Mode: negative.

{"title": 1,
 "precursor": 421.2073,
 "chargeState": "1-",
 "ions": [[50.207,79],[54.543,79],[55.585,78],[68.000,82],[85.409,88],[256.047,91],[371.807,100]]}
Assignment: Tentative composition C19H33O10-. A better scan would help confirm this. Some main peaks are unassigned, so the spectrum may be mixed. Elutes at 27.6 min. Energy setting: 30.

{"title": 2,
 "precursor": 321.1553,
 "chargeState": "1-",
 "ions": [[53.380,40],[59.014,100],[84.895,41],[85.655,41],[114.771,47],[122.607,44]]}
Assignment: Composition C14H25O8-; not identified further. A better scan would help confirm this. Some main peaks are unassigned, so the spectrum may be mixed. Elutes at 27.6 min. Energy setting: 30.

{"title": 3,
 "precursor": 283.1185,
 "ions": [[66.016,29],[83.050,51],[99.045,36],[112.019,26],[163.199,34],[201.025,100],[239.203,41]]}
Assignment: Tentative composition C14H19O6-. A better scan would help confirm this. The spectrum may be mixed. Elutes at 27.6 min. Energy setting: 30.

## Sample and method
Sample origin: Caenorhabditis elegans
MS platform: Thermo Orbitrap ID-X Tribrid
Preparation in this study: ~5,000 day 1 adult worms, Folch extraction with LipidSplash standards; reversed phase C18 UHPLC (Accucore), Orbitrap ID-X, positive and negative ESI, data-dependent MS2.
Sample: genotype: osm-8(dr170) ptr-23(dr180) double mutant; material: whole worms (day 1 adults); medium: NGM plates with OP50, 51 mM NaCl; method: negative mode lipidomics, C18; time: day 1 adult
Title: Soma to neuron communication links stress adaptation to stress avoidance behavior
